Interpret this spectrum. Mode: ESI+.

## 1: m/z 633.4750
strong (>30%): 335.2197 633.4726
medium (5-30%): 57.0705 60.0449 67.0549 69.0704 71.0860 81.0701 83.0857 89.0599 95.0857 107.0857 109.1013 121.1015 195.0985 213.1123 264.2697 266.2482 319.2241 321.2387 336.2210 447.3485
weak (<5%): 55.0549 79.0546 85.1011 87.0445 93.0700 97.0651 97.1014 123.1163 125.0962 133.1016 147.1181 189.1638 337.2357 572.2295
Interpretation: Ion formula probably C36H66NaO7+. A better scan would help confirm this. Elutes at 317 s.
Peak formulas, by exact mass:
55.0549 C4H7+
57.0705 C4H9+
67.0549 C5H7+
69.0704 C5H9+
71.0860 C5H11+
79.0546 C6H7+
81.0701 C6H9+
83.0857 C6H11+
85.1011 C6H13+
87.0445 C4H7O2+
93.0700 C7H9+
95.0857 C7H11+
97.0651 C6H9O+
97.1014 C7H13+
107.0857 C8H11+
109.1013 C8H13+
121.1015 C9H13+
123.1163 C9H15+
125.0962 C8H13O+
133.1016 C10H13+
189.1638 C14H21+
195.0985 C9H16NaO3+
213.1123 C11H17O4+
319.2241 C18H32NaO3+
321.2387 C18H34NaO3+
335.2197 C18H32NaO4+
447.3485 C28H47O4+ loss of C8H19NaO3
633.4726 precursor

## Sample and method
Sample origin: Homo sapiens
MS platform: Q Exactive
Extract: ethanol-water (9:1)
Material: feces
Time: day 4
Method: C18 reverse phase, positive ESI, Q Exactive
